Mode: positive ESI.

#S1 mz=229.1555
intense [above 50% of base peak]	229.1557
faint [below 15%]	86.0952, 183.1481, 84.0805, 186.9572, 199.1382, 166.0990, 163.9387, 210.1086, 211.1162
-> Composition C11H21N2O3+; not identified further. This scan alone may not settle the call. RT 0.6 min.

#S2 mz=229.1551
intense [above 50% of base peak]	229.1549 [C11H21N2O3+ (precursor)], 86.0963 [C5H12N+ (loss of C6H9NO3)]
faint [below 15%]	183.1494 [C10H19N2O+ (loss of CH2O2)], 181.0982 [C9H13N2O2+ (loss of C2H8O)], 187.0860, 185.1662 [C10H21N2O+ (loss of CO2)], 147.1173, 211.1427, 84.0808, 163.9420
-> Ion C11H21N2O3+, likely [M+H]+ of C11H20N2O3; structure open. Class: Carboxylic acids and derivatives. This scan alone may not settle the call. RT 0.6 min.

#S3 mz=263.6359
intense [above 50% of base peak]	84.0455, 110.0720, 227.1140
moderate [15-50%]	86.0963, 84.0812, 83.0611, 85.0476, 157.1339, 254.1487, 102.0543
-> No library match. No formula scored well. RT 0.6 min.

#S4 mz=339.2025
intense [above 50% of base peak]	339.2017 [C16H27N4O4+ (precursor)]
moderate [15-50%]	166.0987 [C8H12N3O+ (loss of C8H15NO3)], 289.1680 [C15H21N4O2+ (loss of CH6O2)], 307.1763 [C15H23N4O3+ (loss of CH4O)], 159.0594
faint [below 15%]	86.0961 [C5H12N+], 167.1032, 138.0800 [C7H10N2O+•], 121.0773 [C7H9N2+], 234.1662
-> Best ion formula, uncertain: C16H27N4O4+. Another ion of the same compound would help confirm this. RT 0.6 min.

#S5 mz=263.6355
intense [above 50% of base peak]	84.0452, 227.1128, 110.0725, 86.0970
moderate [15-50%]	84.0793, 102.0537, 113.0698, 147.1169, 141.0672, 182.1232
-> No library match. No formula scored well. RT 0.7 min.

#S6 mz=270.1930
intense [above 50% of base peak]	270.1935 [C12H24N5O2+ (precursor)]
moderate [15-50%]	211.1451 [C11H19N2O2+ (loss of CH5N3)], 183.1486 [C10H19N2O+ (loss of C2H5N3O)]
faint [below 15%]	98.0573, 127.0876 [C6H11N2O+ (loss of C6H13N3O)], 86.0982, 115.0921, 137.0442, 166.1189, 136.0744 [C6H8N4+•]
-> Ion C12H24N5O2+, likely [M+H]+ of C12H23N5O2; structure open. This scan alone may not settle the call. RT 0.7 min.
Possible structures for C12H23N5O2 [M+H]+ (probability): cyclo(L-Leu-Arg), CC(C)CC1NC(=O)C(CCCNC(=N)N)NC1=O: 0.31 | CCC(C)C1NC(=O)C(CCCNC(=N)N)NC1=O (in silico): 0.06 | something else: 0.63

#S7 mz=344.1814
intense [above 50% of base peak]	110.0717 [C5H8N3+], 344.1802 [C15H26N3O6+ (precursor)], 199.1082 [C9H15N2O3+ (loss of C6H11NO3)], 84.0810 [C5H10N+], 129.1033 [C6H13N2O+]
moderate [15-50%]	227.1022 [C10H15N2O4+ (loss of C5H11NO2)], 244.1687, 320.1477, 86.0955 [C5H12N+], 229.1207 [C13H15N3O+•]
-> Ion C15H26N3O6+, likely [M+H]+ of C15H25N3O6; structure open. RT 0.7 min.

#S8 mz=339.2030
intense [above 50% of base peak]	339.2013 [C16H27N4O4+ (precursor)]
moderate [15-50%]	166.0980 [C8H12N3O+ (loss of C8H15NO3)], 307.1736, 289.1636
faint [below 15%]	159.0555 [C9H7N2O+ (loss of C7H20N2O3)], 121.0760 [C7H9N2+], 86.0966 [C5H12N+], 129.1008, 148.0829, 279.1784
-> Best ion formula, uncertain: C16H27N4O4+. Another ion of the same compound would help confirm this. RT 0.7 min.

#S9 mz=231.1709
intense [above 50% of base peak]	86.0965 [C5H12N+ (loss of C6H11NO3)]
moderate [15-50%]	231.1709 [C11H23N2O3+ (precursor)]
faint [below 15%]	87.0996
-> Tentatively H-Ile-Val-OH, CCC(C)C(N)C(=O)NC(C(=O)O)C(C)C or a related isomer (C11H22N2O3, [M+H]+). RT 0.7 min.
Possible structures for C11H22N2O3 [M+H]+ (probability): H-Ile-Val-OH, CCC(C)C(N)C(=O)NC(C(=O)O)C(C)C: 0.51 | Leucylvaline, CC(C)CC(N)C(=O)NC(C(=O)O)C(C)C: 0.06 | something else: 0.43

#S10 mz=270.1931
intense [above 50% of base peak]	270.1932 [C12H24N5O2+ (precursor)], 211.1442 [C11H19N2O2+ (loss of CH5N3)]
moderate [15-50%]	183.1510, 98.0590
faint [below 15%]	138.1320, 110.0752, 141.1044, 166.1246, 212.1488, 253.1653 [C12H21N4O2+ (loss of NH3)]
-> Ion C12H24N5O2+, likely [M+H]+ of C12H23N5O2; structure open. This scan alone may not settle the call. RT 0.7 min.
Possible structures for C12H23N5O2 [M+H]+ (probability): cyclo(L-Leu-Arg), CC(C)CC1NC(=O)C(CCCNC(=N)N)NC1=O: 0.24 | CCC(C)C1NC(=O)C(CCCNC(=N)N)NC1=O (in silico): 0.04 | something else: 0.72

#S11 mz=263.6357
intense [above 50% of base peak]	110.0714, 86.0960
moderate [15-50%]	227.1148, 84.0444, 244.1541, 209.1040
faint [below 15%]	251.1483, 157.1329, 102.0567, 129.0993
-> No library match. No formula scored well. RT 0.7 min.

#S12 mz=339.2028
intense [above 50% of base peak]	339.2032 [C16H27N4O4+ (precursor)]
moderate [15-50%]	289.1653 [C15H21N4O2+ (loss of CH6O2)], 166.0958, 222.0903
faint [below 15%]	307.1793 [C15H23N4O3+ (loss of CH4O)], 198.1245 [C9H16N3O2+ (loss of C7H11NO2)], 121.0770 [C7H9N2+], 86.0959 [C5H12N+], 167.0974, 261.1736
-> Best ion formula, uncertain: C16H27N4O4+. Another ion of the same compound would help confirm this. RT 0.7 min.

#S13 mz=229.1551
intense [above 50% of base peak]	229.1547 [C11H21N2O3+ (precursor)]
moderate [15-50%]	116.0704 [C5H10NO2+ (loss of C6H11NO)], 86.0966 [C5H12N+ (loss of C6H9NO3)]
faint [below 15%]	211.1095, 141.1035 [C7H13N2O+ (loss of C4H8O2)], 132.1034 [C6H14NO2+ (loss of C5H7NO)], 117.0743, 186.9558, 169.0959, 183.1475
-> Ion C11H21N2O3+, likely [M+H]+ of C11H20N2O3; structure open. This scan alone may not settle the call. RT 0.7 min.
Possible structures for C11H20N2O3 [M+H]+ (probability): Leucylproline, CC(C)CC(N)C(=O)N1CCCC1C(=O)O: 0.09 | H-Ile-Pro-OH, CCC(C)C(N)C(=O)N1CCCC1C(=O)O: 0.03 | something else: 0.88

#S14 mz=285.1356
intense [above 50% of base peak]	285.1354 [C15H17N4O2+ (precursor)]
moderate [15-50%]	110.0714 [C5H8N3+ (loss of C10H9NO2)], 120.0795
faint [below 15%]	212.1186 [C13H14N3+ (loss of C2H3NO2)], 266.1421, 257.1377, 130.0656 [C9H8N+ (loss of C6H9N3O2)], 83.0617 [C4H7N2+], 166.0642 [C12H8N+ (loss of C3H9N3O2)], 82.0581
-> Ion C15H17N4O2+, likely [M+H]+ of C15H16N4O2; structure open. This scan alone may not settle the call. RT 0.7 min.
Possible structures (probability): CYCLO(-HIS-PHE), O=C1NC(Cc2cnc[nH]2)C(=O)NC1Cc1ccccc1 as [M+H]+: 0.27 | Histidinyl-Phenylalanine, NC(Cc1cnc[nH]1)C(=O)NC(Cc1ccccc1)C(=O)O as [M+H-H2O]+: 0.03 | something else: 0.70

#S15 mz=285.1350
intense [above 50% of base peak]	285.1348 [C15H17N4O2+ (precursor)]
moderate [15-50%]	110.0707 [C5H8N3+ (loss of C10H9NO2)], 120.0805 [C8H10N+ (loss of C7H7N3O2)]
faint [below 15%]	116.0705 [C5H10NO2+ (loss of C10H7N3)], 257.1416 [C14H17N4O+ (loss of CO)], 212.1160, 83.0608 [C4H7N2+], 81.0444 [C4H5N2+], 180.1382, 194.0652
-> Best ion formula, uncertain: C15H17N4O2+. RT 0.7 min.
Possible structures (probability): CYCLO(-HIS-PHE), O=C1NC(Cc2cnc[nH]2)C(=O)NC1Cc1ccccc1 as [M+H]+: 0.38 | Histidinyl-Phenylalanine, NC(Cc1cnc[nH]1)C(=O)NC(Cc1ccccc1)C(=O)O as [M+H-H2O]+: 0.03 | something else: 0.59

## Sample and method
Source given for the study: Homo sapiens
Instrument: maXis
Preparation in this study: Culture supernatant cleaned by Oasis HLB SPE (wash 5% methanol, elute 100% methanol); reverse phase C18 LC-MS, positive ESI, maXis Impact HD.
Material: culture supernatant
Medium: reinforced clostridial medium
Extract: SPE, 100% methanol elution
Method: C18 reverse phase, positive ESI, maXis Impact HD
Setting: anaerobic
Strain: Fusobacterium nucleatum CTI-06
Title: HMP cultures full set
